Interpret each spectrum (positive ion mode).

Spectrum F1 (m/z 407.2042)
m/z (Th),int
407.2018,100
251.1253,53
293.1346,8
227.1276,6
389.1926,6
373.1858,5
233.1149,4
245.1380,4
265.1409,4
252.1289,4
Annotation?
Ion C20H32NaO7+, likely [M+Na]+ of C20H32O7; structure open. Elutes at 4.1 min.
Peak formulas, by exact mass: 227.1276 = C12H19O4+ | 233.1149 = C12H18NaO3+ | 245.1380 = C12H21O5+ | 251.1253 = C12H20NaO4+ | 265.1409 = C13H22NaO4+ | 389.1926 = C20H30NaO6+ (H2O lost) | 407.2018 = C20H32NaO7+ precursor

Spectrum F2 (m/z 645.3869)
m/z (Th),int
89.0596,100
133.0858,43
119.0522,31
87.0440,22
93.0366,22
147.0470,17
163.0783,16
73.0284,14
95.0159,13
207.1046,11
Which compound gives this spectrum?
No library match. Formula candidates: C30H61O12S+, score 0.10. Low-mass fragments fit 133.0858 C6H13O3+, 89.0596 C4H9O2+, 87.0440 C4H7O2+, 73.0284 C3H5O2+. Often a marker: 133.0858 (polyethylene glycol unit), 89.0596 (polyethylene glycol unit); isomers are possible. Elutes at 4.2 min.

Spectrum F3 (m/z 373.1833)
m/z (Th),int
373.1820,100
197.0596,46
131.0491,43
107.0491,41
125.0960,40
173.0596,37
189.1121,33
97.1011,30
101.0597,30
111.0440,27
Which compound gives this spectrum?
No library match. Formula candidates: C16H30NaO8+, score 0.48; C22H29O3S+, score 0.31. Low-mass fragments fit 125.0960 C8H13O+, 111.0440 C6H7O2+, 107.0491 C7H7O+, 101.0597 C5H9O2+, 97.1011 C7H13+. Elutes at 4.2 min.

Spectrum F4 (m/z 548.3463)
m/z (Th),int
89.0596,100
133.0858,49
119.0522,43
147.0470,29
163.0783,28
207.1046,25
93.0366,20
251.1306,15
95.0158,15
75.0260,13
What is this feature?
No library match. No confident formula. Low-mass fragments fit 133.0858 C6H13O3+, 89.0596 C4H9O2+. Often a marker: 133.0858 (polyethylene glycol unit), 89.0596 (polyethylene glycol unit); isomers are possible. Elutes at 4.0 min.

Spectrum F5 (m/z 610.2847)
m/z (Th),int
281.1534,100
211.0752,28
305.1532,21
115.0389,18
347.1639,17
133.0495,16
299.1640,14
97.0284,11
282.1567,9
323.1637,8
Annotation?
[M+NH4]+ of C30H40O12; a weak lead is Aceroside III, OCC1(O)COC(OCC2OC(OC3CCCCc4ccc(O)c(c4)Oc4ccc(cc4)CC3)C(O)C(O)C2O)C1O or something close to it. Elutes at 4.1 min.
Structure candidates for C30H40O12 [M+NH4]+, most likely first: 0.34 Aceroside III, OCC1(O)COC(OCC2OC(OC3CCCCc4ccc(O)c(c4)Oc4ccc(cc4)CC3)C(O)C(O)C2O)C1O | 0.13 OCC1(O)COC(OCC2OC(OC3CCCCc4ccc(O)c(c4)Oc4cccc(c4)CC3)C(O)C(O)C2O)C1O | 0.53 something else
Peak formulas, by exact mass: 97.0284 = C5H5O2+ | 115.0389 = C5H7O3+ | 133.0495 = C5H9O4+ | 211.0752 = C14H11O2+ | 281.1534 = C19H21O2+ | 299.1640 = C19H23O3+ | 305.1532 = C21H21O2+ | 323.1637 = C21H23O3+

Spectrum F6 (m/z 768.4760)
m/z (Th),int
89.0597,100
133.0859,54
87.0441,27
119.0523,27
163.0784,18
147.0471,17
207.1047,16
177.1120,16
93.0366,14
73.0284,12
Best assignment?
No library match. No confident formula. Low-mass fragments fit 133.0859 C6H13O3+, 89.0597 C4H9O2+, 87.0441 C4H7O2+, 73.0284 C3H5O2+. Often a marker: 133.0859 (polyethylene glycol unit), 89.0597 (polyethylene glycol unit); isomers are possible. Elutes at 4.3 min.

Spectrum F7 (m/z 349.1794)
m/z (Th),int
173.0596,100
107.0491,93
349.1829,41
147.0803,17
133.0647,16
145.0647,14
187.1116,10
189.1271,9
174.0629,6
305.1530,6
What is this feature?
Tentative composition C23H25O3+. Elutes at 4.0 min.
Peak formulas, by exact mass: 107.0491 = C7H7O+ | 133.0647 = C9H9O+ | 145.0647 = C10H9O+ | 147.0803 = C10H11O+ | 173.0596 = C11H9O2+ | 187.1116 = C13H15O+ | 189.1271 = C13H17O+ | 305.1530 = C21H21O2+ (C2H4O lost) | 349.1829 = C23H25O3+ precursor

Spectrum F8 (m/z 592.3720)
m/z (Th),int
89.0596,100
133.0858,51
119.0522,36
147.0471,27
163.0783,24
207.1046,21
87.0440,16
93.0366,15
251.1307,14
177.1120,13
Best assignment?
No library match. No confident formula. Low-mass fragments fit 133.0858 C6H13O3+, 89.0596 C4H9O2+, 87.0440 C4H7O2+. Often a marker: 133.0858 (polyethylene glycol unit), 89.0596 (polyethylene glycol unit); isomers are possible. Elutes at 4.1 min.

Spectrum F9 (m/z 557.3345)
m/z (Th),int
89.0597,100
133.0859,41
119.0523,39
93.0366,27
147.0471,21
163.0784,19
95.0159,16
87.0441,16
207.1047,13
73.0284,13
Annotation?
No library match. No confident formula. Low-mass fragments fit 133.0859 C6H13O3+, 89.0597 C4H9O2+, 87.0441 C4H7O2+, 73.0284 C3H5O2+. Often a marker: 133.0859 (polyethylene glycol unit), 89.0597 (polyethylene glycol unit); isomers are possible. Elutes at 4.1 min.

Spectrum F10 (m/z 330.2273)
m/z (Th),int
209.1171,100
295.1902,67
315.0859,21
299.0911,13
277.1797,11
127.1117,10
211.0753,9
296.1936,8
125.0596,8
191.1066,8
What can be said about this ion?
Ion C17H32NO5+, likely [M+NH4]+ of C17H28O5; structure open. Some main peaks are unassigned, so the spectrum may be mixed. Elutes at 4.3 min.

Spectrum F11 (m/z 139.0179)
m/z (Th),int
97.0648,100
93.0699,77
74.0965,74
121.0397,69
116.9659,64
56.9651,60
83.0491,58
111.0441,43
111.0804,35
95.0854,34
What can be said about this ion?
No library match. No confident formula. Elutes at 4.1 min.

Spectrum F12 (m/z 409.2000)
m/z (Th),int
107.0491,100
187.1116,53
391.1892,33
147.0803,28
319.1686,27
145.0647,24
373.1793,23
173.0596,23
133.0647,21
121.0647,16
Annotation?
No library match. Formula candidates: C25H29O5+, score 0.79; C17H33N2O7S+, score 0.15. Under C25H29O5+: main product ions: 391.1892 C25H27O4+, 373.1793 C25H25O3+, 319.1686 C22H23O2+, 187.1116 C13H15O+, 173.0596 C11H9O2+, 147.0803 C10H11O+, 145.0647 C10H9O+, 133.0647 C9H9O+, 121.0647 C8H9O+, 107.0491 C7H7O+. Neutral losses: H2O to 391.1892, 2 H2O to 373.1793. Elutes at 4.1 min.

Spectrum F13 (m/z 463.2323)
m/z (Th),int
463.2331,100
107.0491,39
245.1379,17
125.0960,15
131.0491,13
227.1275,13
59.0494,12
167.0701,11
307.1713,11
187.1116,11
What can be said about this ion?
Ion C25H35O8+, likely [M+H]+ of C25H34O8; structure open. Elutes at 4.2 min.
Peak formulas, by exact mass: 59.0494 = C3H7O+ | 107.0491 = C7H7O+ | 125.0960 = C8H13O+ | 131.0491 = C9H7O+ | 167.0701 = C9H11O3+ | 187.1116 = C13H15O+ | 227.1275 = C12H19O4+ | 245.1379 = C12H21O5+ | 463.2331 = C25H35O8+ precursor

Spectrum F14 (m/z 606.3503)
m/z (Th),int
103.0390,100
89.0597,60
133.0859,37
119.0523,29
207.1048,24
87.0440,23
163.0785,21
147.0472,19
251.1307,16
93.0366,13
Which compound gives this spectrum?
Tentative composition C30H48N5O8+. This spectrum alone may not be enough to confirm it. Elutes at 4.1 min.
Peak formulas, by exact mass: 87.0440 = C4H7O2+ | 103.0390 = C4H7O3+ | 207.1048 = C15H13N+• | 251.1307 = C17H17NO+•

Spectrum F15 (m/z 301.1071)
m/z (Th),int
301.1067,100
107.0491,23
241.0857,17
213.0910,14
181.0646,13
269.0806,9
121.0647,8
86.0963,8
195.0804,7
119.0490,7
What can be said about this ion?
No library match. No confident formula. Neutral losses: CH4O to 269.0806, C2H4O2 to 241.0857. Low-mass fragments fit 121.0647 C8H9O+, 107.0491 C7H7O+, 86.0963 C5H12N+. Often a marker: 86.0963 (leucine or isoleucine immonium); isomers are possible. Elutes at 4.2 min.

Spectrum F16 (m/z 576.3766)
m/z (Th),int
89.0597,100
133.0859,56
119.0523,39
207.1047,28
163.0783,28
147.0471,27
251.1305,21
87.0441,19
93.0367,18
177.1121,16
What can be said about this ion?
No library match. No confident formula. Low-mass fragments fit 133.0859 C6H13O3+, 89.0597 C4H9O2+, 87.0441 C4H7O2+. Often a marker: 133.0859 (polyethylene glycol unit), 89.0597 (polyethylene glycol unit); isomers are possible. Elutes at 4.0 min.

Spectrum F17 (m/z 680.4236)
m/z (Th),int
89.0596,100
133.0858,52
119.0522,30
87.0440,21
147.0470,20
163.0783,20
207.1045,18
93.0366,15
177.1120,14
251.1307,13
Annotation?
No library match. No confident formula. Low-mass fragments fit 133.0858 C6H13O3+, 89.0596 C4H9O2+, 87.0440 C4H7O2+. Often a marker: 133.0858 (polyethylene glycol unit), 89.0596 (polyethylene glycol unit); isomers are possible. Elutes at 4.2 min.

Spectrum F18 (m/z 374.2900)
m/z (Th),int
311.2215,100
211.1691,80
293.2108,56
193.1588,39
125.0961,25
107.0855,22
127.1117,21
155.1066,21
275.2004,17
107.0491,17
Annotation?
Ion formula C20H40NO5+; adduct and structure open. This scan alone may not settle the call. Elutes at 4.2 min.
Peak formulas, by exact mass: 107.0491 = C7H7O+ | 107.0855 = C8H11+ | 125.0961 = C8H13O+ | 127.1117 = C8H15O+ | 155.1066 = C9H15O2+ | 193.1588 = C13H21O+ | 211.1691 = C13H23O2+ | 275.2004 = C18H27O2+ (C2H13NO3 lost) | 293.2108 = C18H29O3+ (C2H11NO2 lost) | 311.2215 = C18H31O4+ (C2H9NO lost)

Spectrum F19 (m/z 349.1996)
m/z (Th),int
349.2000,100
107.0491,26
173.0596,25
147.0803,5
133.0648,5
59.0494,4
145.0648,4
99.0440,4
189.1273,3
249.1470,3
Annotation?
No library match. No confident formula. Low-mass fragments fit 107.0491 C7H7O+, 99.0440 C5H7O2+, 59.0494 C3H7O+. Elutes at 4.2 min.

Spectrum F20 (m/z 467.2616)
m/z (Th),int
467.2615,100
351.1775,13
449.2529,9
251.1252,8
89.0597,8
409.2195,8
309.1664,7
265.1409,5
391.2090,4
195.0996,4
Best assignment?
Ion C23H40NaO8+, likely [M+Na]+ of C23H40O8; structure open. Elutes at 4.1 min.
Peak formulas, by exact mass: 89.0597 = C4H9O2+ | 195.0996 = C9H16NaO3+ | 251.1252 = C12H20NaO4+ | 265.1409 = C13H22NaO4+ | 309.1664 = C15H26NaO5+ | 351.1775 = C17H28NaO6+ | 391.2090 = C20H32NaO6+ (C3H8O2 lost) | 409.2195 = C20H34NaO7+ (C3H6O lost) | 467.2615 = C23H40NaO8+ precursor

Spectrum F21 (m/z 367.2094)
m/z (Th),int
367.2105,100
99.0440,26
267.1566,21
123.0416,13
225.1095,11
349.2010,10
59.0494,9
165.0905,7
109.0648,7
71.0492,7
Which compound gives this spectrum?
Tentative composition C18H32NaO6+. This scan alone may not settle the call. Elutes at 4.2 min.
Peak formulas, by exact mass: 59.0494 = C3H7O+ | 71.0492 = C4H7O+ | 99.0440 = C5H7O2+ | 109.0648 = C7H9O+ | 123.0416 = C5H8NaO2+ | 165.0905 = C10H13O2+ | 225.1095 = C10H18NaO4+ | 267.1566 = C13H24NaO4+ | 367.2105 = C18H32NaO6+ precursor

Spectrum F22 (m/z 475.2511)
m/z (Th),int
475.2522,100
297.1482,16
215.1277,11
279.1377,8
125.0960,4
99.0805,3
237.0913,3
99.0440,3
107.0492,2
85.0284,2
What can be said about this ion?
Ion C21H40NaO10+, likely [M+Na]+ of C21H40O10; structure open. Another ion of the same compound would help confirm this. Elutes at 4.2 min.
Peak formulas, by exact mass: 85.0284 = C4H5O2+ | 99.0440 = C5H7O2+ | 99.0805 = C6H11O+ | 107.0492 = C7H7O+ | 125.0960 = C8H13O+ | 215.1277 = C11H19O4+ | 237.0913 = C16H13O2+ | 475.2522 = C21H40NaO10+ precursor

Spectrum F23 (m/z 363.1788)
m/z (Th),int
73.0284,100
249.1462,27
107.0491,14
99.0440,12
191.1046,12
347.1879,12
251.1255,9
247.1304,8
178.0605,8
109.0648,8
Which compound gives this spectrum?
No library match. No confident formula. Low-mass fragments fit 109.0648 C7H9O+, 107.0491 C7H7O+, 99.0440 C5H7O2+, 73.0284 C3H5O2+. Elutes at 4.1 min.

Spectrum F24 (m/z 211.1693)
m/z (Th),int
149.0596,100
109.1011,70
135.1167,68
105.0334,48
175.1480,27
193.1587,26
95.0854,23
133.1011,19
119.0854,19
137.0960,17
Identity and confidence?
Ion C13H23O2+, likely [M+H]+ of C13H22O2; structure open. Elutes at 4.0 min.
Peak formulas, by exact mass: 95.0854 = C7H11+ | 109.1011 = C8H13+ | 133.1011 = C10H13+ (C3H10O2 lost) | 135.1167 = C10H15+ (C3H8O2 lost) | 137.0960 = C9H13O+ (C4H10O lost) | 175.1480 = C13H19+ (2 H2O lost) | 193.1587 = C13H21O+ (H2O lost)

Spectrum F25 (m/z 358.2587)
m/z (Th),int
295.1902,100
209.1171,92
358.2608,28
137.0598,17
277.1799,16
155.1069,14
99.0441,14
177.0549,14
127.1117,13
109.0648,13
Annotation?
Ion C19H36NO5+, likely [M+NH4]+ of C19H32O5; structure open. This scan alone may not settle the call. Elutes at 4.3 min.
Peak formulas, by exact mass: 99.0441 = C5H7O2+ | 109.0648 = C7H9O+ | 127.1117 = C8H15O+ | 137.0598 = C8H9O2+ | 155.1069 = C9H15O2+ | 177.0549 = C10H9O3+ | 277.1799 = C17H25O3+ (C2H11NO2 lost) | 295.1902 = C17H27O4+ (C2H9NO lost) | 358.2608 = C19H36NO5+ precursor

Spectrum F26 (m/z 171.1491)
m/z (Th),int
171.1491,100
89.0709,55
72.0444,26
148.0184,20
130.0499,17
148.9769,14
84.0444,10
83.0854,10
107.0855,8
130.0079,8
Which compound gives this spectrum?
Ion C9H19N2O+, likely [M+H]+ of C9H18N2O; structure open. This scan alone may not settle the call. Elutes at 4.1 min.
Peak formulas, by exact mass: 72.0444 = C3H6NO+ (C6H13N lost) | 83.0854 = C6H11+ (C3H8N2O lost) | 84.0444 = C4H6NO+ (C5H13N lost) | 89.0709 = C3H9N2O+ (C6H10 lost) | 107.0855 = C8H11+ (CH8N2O lost) | 171.1491 = C9H19N2O+ precursor

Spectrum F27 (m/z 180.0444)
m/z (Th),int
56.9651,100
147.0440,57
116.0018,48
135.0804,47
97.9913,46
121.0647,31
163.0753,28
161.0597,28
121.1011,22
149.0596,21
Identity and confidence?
Reads as calcium adduct ion (CaC6H10N3O+). Elutes at 4.2 min.

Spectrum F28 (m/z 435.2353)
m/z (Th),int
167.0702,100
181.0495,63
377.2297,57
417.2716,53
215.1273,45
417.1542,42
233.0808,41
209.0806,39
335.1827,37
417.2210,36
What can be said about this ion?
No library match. Formula candidates: C22H36NaO7+, score 0.24. Low-mass fragments fit 167.0702 C9H11O3+. Elutes at 4.2 min.

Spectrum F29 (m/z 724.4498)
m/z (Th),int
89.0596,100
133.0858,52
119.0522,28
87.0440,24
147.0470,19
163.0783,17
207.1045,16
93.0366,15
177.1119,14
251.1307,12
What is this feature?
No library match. No confident formula. Low-mass fragments fit 133.0858 C6H13O3+, 89.0596 C4H9O2+, 87.0440 C4H7O2+. Often a marker: 133.0858 (polyethylene glycol unit), 89.0596 (polyethylene glycol unit); isomers are possible. Elutes at 4.2 min.

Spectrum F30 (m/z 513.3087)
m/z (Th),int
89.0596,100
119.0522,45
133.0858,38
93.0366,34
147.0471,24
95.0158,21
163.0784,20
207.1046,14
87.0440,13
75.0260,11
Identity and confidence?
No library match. Formula candidates: C24H49O9S+, score 0.83. If right, neutral C24H48O9S, [M+H]+. Under C24H49O9S+: fragments: 207.1046 C9H19O3S+, 163.0784 C7H15O2S+, 147.0471 C6H11O2S+, 133.0858 C6H13O3+, 119.0522 C5H11OS+, 95.0158 C2H7O2S+, 93.0366 C3H9OS+, 89.0596 C4H9O2+, 87.0440 C4H7O2+, 75.0260 C3H7S+. Elutes at 4.0 min.

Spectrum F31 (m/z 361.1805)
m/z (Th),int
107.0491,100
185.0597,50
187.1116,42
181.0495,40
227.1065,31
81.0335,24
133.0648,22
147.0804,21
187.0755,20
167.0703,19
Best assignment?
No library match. Formula candidates: C24H25O3+, score 0.80. Under C24H25O3+: main product ions: 227.1065 C15H15O2+, 187.1116 C13H15O+, 187.0755 C12H11O2+, 185.0597 C12H9O2+, 167.0703 C9H11O3+, 147.0804 C10H11O+, 133.0648 C9H9O+, 107.0491 C7H7O+, 81.0335 C5H5O+. Elutes at 4.0 min.

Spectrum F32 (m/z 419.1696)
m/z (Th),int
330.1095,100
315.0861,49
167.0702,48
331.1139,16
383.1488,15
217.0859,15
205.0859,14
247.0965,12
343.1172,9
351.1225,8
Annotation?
[M+H]+ of C22H26O8; probably syringaresinol, COc1cc(C2OCC3C(c4cc(OC)c(O)c(OC)c4)OCC23)cc(OC)c1O or a near isomer. Elutes at 4.1 min.
Structure candidates for C22H26O8 [M+H]+, most likely first: 0.33 syringaresinol, COc1cc(C2OCC3C(c4cc(OC)c(O)c(OC)c4)OCC23)cc(OC)c1O | 0.67 something else
Peak formulas, by exact mass: 167.0702 = C9H11O3+ | 205.0859 = C12H13O3+ | 217.0859 = C13H13O3+ | 247.0965 = C14H15O4+ | 315.0861 = C17H15O6+ | 330.1095 = C18H18O6+• | 343.1172 = C19H19O6+ (C3H8O2 lost) | 351.1225 = C21H19O5+ (CH8O3 lost) | 383.1488 = C22H23O6+ (2 H2O lost)

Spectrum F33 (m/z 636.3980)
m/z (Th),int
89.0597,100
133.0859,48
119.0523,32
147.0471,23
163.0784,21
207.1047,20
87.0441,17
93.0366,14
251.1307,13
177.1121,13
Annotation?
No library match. No confident formula. Low-mass fragments fit 133.0859 C6H13O3+, 89.0597 C4H9O2+, 87.0441 C4H7O2+. Often a marker: 133.0859 (polyethylene glycol unit), 89.0597 (polyethylene glycol unit); isomers are possible. Elutes at 4.1 min.

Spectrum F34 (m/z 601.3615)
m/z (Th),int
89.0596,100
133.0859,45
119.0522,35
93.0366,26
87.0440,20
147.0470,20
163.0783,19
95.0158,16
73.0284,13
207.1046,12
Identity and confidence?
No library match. Formula candidates: C28H57O11S+, score 0.12. Low-mass fragments fit 133.0859 C6H13O3+, 89.0596 C4H9O2+, 87.0440 C4H7O2+, 73.0284 C3H5O2+. Often a marker: 133.0859 (polyethylene glycol unit), 89.0596 (polyethylene glycol unit); isomers are possible. Elutes at 4.2 min.

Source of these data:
Source given for the study: built environment
MS platform: Q Exactive
This injection: setting: research building; method: C18 positive ESI Q Exactive Plus; extract: 50% ethanol; material: metal surface swab; surface location: MensRestroom_DoorHandle
Dataset: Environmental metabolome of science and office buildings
